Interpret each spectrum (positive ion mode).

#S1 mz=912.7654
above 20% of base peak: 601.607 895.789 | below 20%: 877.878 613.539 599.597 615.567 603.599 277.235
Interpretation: Ion formula probably C57H102NO7+. A better scan would help confirm this. Elutes at 1582 s.

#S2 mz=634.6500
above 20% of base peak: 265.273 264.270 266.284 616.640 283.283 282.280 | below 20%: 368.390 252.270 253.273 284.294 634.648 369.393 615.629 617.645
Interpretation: Ion formula probably C42H84NO2+. Elutes at 1516 s.
Peak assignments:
  252.270 = C17H34N+
  264.270 = C18H34N+
  266.284 = C18H36N+
  282.280 = C18H36NO+
  284.294 = C18H38NO+
  368.390 = C24H50NO+
  616.640 = C42H82NO+ (loss of H2O)
  634.648 = precursor
Ranked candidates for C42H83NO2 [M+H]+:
  N-[(E,2S,3R)-3-hydroxyoctadec-4-en-2-yl]tetracosanamide, CCCCCCCCCCCCCC=CC(O)C(C)NC(=O)CCCCCCCCCCCCCCCCCCCCCCC: 12%
  CCCCCCCCCCCCCC=CC(O)CCNC(=O)CCCCCCCCCCCCCCCCCCCCCCC (in silico): 5%
  CCCCCCCCCCCCCC=CCC(CO)NC(=O)CCCCCCCCCCCCCCCCCCCCCCC (in silico): 3%
  none of these: 80%

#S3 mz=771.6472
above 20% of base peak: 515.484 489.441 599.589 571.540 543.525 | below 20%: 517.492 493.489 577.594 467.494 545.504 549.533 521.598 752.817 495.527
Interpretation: Ion formula C47H88NaO6+; adduct and structure open. A better scan would help confirm this. Elutes at 1598 s.

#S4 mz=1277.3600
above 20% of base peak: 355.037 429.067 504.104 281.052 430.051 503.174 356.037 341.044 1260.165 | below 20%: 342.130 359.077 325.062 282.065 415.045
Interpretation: Reads as siloxane background ion. A better scan would help confirm this. Elutes at 1569 s.

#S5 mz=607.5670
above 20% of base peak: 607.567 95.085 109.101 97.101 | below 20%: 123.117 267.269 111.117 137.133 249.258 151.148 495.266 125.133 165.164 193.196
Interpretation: Ion formula C39H75O4+; adduct and structure open. Class: Glycerolipids. Elutes at 1505 s.
Peak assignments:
  95.085 = C7H11+
  97.101 = C7H13+
  109.101 = C8H13+
  111.117 = C8H15+
  123.117 = C9H15+
  125.133 = C9H17+
  137.133 = C10H17+
  151.148 = C11H19+
  165.164 = C12H21+
  249.258 = C18H33+
  267.269 = C18H35O+
  607.567 = precursor

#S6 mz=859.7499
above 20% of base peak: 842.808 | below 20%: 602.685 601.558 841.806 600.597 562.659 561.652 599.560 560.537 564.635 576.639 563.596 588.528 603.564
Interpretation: Ion formula probably C53H99N2O6+. Another ion of the same compound would help confirm this. Elutes at 1604 s.

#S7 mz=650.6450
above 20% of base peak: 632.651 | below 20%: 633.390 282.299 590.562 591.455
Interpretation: Ion formula C42H84NO3+; adduct and structure open. A better scan would help confirm this. Some main peaks are unassigned, so the spectrum may be mixed. Elutes at 1528 s.

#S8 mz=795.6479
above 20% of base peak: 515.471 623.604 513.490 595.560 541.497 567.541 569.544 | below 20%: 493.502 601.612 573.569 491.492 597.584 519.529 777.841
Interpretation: Ion formula probably C49H88NaO6+. A better scan would help confirm this. Elutes at 1567 s.

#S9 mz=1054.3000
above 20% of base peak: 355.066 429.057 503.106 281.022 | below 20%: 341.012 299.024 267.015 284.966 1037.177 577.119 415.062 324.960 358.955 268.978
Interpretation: Reads as siloxane background ion. A better scan would help confirm this. Elutes at 1505 s.

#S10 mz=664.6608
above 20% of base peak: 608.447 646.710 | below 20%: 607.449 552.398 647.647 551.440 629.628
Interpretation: Ion formula probably C43H86NO3+. A better scan would help confirm this. Some main peaks are unassigned, so the spectrum may be mixed. Elutes at 1532 s.

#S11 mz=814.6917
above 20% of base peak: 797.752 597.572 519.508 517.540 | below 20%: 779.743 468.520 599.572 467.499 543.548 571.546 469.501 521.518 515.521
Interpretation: Ion formula C51H92NO6+; adduct and structure open. A better scan would help confirm this. Some main peaks are unassigned, so the spectrum may be mixed. Elutes at 1541 s.

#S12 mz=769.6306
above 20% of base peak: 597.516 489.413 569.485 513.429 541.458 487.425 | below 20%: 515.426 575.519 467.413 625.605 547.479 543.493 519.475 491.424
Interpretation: Ion formula C47H86NaO6+; adduct and structure open. A better scan would help confirm this. Elutes at 1564 s.

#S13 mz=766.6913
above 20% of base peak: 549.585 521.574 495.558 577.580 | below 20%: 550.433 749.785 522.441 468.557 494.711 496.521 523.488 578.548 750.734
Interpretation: Ion formula C47H92NO6+; adduct and structure open. A better scan would help confirm this. Elutes at 1593 s.

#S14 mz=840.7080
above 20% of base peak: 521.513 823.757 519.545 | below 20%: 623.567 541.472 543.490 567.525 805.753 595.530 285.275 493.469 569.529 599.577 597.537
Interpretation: Ion formula probably C53H94NO6+. Elutes at 1567 s.

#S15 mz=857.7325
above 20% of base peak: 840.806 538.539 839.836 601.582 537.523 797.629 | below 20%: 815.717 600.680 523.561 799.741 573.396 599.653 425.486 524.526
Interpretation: Ion formula probably C53H97N2O6+. Another ion of the same compound would help confirm this. Elutes at 1577 s.

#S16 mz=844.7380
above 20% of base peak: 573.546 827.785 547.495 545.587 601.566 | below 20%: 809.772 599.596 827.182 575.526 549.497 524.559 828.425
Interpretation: Ion formula probably C53H98NO6+. A better scan would help confirm this. Elutes at 1602 s.
Peak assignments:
  547.495 = C32H67O6+
  573.546 = C35H73O5+
  575.526 = C34H71O6+
  599.596 = C38H79O4+

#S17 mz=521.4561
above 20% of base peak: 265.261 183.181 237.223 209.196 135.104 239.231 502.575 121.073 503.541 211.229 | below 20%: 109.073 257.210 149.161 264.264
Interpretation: Ion formula C33H61O4+; adduct and structure open. A better scan would help confirm this. Elutes at 1604 s.

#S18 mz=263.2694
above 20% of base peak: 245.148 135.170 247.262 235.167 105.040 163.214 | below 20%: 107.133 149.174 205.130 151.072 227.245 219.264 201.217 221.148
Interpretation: Ion formula probably C14H35N2O2+. A better scan would help confirm this. Some main peaks are unassigned, so the spectrum may be mixed. Elutes at 1517 s.

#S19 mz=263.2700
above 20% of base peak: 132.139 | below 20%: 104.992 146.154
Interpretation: Ion formula probably C14H35N2O2+. Elutes at 1538 s.
Peak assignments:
  132.139 = C7H18NO+

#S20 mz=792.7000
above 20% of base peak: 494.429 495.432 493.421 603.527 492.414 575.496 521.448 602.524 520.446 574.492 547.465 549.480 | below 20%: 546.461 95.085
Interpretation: By mass alone: 95.085 C7H11+. No confident formula. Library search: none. Elutes at 1566 s.

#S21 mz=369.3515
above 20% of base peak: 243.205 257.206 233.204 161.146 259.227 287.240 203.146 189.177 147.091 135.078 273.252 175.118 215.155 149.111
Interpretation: Ion formula probably C27H45+. A better scan would help confirm this. Some main peaks are unassigned, so the spectrum may be mixed. Elutes at 1524 s.

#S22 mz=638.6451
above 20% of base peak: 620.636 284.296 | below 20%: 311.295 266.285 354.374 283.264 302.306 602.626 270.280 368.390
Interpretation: Likely the lipid Cer 41:0;O2 (C41H83NO3, [M+H]+). Elutes at 1511 s.
Peak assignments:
  266.285 = C18H36N+
  283.264 = C18H35O2+
  284.296 = C18H38NO+
  302.306 = C18H40NO2+
  311.295 = C20H39O2+
  354.374 = C23H48NO+
  602.626 = C41H80NO+ (loss of 2 H2O)
  620.636 = C41H82NO2+ (loss of H2O)

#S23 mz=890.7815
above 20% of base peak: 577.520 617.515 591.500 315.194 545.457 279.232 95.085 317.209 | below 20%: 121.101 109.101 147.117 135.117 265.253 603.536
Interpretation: Ion formula probably C55H104NO7+. Elutes at 1553 s.
Peak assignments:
  95.085 = C7H11+
  109.101 = C8H13+
  121.101 = C9H13+
  135.117 = C10H15+
  147.117 = C11H15+
  265.253 = C18H33O+
  279.232 = C18H31O2+
  545.457 = C35H61O4+
  577.520 = C37H69O4+
  591.500 = C37H67O5+
  603.536 = C39H71O4+
  617.515 = C39H69O5+

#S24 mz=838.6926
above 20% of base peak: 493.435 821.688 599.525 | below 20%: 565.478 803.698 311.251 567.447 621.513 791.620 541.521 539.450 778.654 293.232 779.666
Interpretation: Ion formula probably C53H92NO6+. Elutes at 1545 s.

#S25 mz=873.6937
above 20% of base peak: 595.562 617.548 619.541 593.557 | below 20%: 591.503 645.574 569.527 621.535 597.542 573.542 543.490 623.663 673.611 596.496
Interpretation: Ion formula C55H94NaO6+; adduct and structure open. A better scan would help confirm this. Elutes at 1591 s.

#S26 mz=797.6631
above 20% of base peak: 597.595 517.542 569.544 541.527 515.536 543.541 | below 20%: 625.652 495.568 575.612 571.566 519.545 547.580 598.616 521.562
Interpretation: Ion formula C49H90NaO6+; adduct and structure open. A better scan would help confirm this. Elutes at 1600 s.

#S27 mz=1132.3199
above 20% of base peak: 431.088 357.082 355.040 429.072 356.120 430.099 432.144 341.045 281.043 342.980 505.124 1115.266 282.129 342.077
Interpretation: Reads as siloxane background ion. A better scan would help confirm this. Elutes at 1533 s.

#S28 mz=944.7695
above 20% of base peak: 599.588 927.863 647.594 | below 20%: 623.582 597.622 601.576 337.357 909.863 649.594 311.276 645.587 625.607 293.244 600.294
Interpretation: Ion formula probably C61H102NO6+. A better scan would help confirm this. Elutes at 1591 s.
Peak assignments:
  601.576 = C37H77O5+

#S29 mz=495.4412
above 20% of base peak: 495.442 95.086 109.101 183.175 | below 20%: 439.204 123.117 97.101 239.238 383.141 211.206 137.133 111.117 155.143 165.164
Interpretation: Ion formula probably C31H59O4+. Elutes at 1558 s.
Peak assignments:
  95.086 = C7H11+
  97.101 = C7H13+
  109.101 = C8H13+
  111.117 = C8H15+
  123.117 = C9H15+
  137.133 = C10H17+
  155.143 = C10H19O+
  165.164 = C12H21+
  183.175 = C12H23O+
  211.206 = C14H27O+
  239.238 = C16H31O+
  495.442 = precursor

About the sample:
Sample origin: Homo sapiens
MS platform: LTQ Velos ETD
Clinical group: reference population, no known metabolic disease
Method: LC-MS/MS lipidomics positive mode
Material: blood plasma
Title: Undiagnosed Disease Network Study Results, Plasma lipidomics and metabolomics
